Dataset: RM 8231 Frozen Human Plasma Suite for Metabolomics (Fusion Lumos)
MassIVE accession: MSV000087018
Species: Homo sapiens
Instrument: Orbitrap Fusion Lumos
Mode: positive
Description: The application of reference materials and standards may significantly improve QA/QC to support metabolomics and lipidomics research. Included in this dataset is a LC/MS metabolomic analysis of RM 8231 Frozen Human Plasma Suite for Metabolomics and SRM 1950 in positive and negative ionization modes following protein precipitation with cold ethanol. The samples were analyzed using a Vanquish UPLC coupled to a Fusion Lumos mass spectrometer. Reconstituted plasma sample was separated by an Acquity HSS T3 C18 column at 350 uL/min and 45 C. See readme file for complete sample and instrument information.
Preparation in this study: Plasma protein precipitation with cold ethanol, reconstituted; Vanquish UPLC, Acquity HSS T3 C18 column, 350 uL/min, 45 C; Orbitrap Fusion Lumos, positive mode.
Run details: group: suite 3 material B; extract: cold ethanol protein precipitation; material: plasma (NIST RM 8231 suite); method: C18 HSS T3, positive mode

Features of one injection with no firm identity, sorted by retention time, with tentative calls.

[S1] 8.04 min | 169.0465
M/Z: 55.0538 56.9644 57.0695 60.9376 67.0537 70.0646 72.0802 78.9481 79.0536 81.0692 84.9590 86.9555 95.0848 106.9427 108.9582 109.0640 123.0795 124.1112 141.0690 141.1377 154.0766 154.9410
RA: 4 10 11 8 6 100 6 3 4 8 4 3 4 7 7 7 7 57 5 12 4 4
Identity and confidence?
Small ions: 67.0537 C5H7+, 57.0695 C4H9+.

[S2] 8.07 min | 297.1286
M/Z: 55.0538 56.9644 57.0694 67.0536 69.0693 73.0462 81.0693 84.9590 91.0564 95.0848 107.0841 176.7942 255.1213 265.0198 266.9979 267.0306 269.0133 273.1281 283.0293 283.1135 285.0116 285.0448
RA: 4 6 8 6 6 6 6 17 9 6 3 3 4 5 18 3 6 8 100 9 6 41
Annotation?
Small ions: 95.0848 C7H11+, 81.0693 C6H9+, 69.0693 C5H9+, 67.0536 C5H7+, 57.0694 C4H9+.

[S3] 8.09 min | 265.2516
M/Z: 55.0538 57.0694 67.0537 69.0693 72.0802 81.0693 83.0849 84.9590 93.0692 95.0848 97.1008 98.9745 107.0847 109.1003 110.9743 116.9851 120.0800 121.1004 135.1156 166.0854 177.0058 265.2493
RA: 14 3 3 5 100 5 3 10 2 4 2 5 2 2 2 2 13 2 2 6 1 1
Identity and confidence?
Small ions: 55.0538 C4H7+.
